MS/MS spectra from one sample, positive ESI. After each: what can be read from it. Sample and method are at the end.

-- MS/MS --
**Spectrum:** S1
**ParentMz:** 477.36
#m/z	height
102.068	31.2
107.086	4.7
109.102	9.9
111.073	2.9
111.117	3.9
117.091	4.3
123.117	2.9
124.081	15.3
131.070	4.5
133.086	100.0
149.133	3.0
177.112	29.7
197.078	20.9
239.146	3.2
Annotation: Fragments with one fitting formula: 109.102 C8H13+. No formula scored well. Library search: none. Eluted at 386 s.

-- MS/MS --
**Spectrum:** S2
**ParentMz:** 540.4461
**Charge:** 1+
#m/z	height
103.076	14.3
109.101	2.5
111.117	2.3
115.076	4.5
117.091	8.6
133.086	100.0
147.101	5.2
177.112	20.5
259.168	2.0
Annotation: Fragments with one fitting formula: 117.091 C6H13O2+, 103.076 C5H11O2+. No formula scored well. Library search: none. Eluted at 387 s.

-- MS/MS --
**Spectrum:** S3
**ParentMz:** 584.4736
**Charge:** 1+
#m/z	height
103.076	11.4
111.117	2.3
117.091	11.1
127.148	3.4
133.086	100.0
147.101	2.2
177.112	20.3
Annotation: Fragments with one fitting formula: 117.091 C6H13O2+, 103.076 C5H11O2+. No formula scored well. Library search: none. Eluted at 387 s.

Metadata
Listed for the study as a whole: Homo sapiens, Felis catus
Acquired on: qExactive
Preparation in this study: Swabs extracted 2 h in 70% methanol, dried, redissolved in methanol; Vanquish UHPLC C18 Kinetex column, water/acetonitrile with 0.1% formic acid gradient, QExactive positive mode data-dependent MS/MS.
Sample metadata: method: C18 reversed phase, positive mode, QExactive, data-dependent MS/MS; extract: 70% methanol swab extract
Dataset: Fermentation Festival Samples GNPS
Accession: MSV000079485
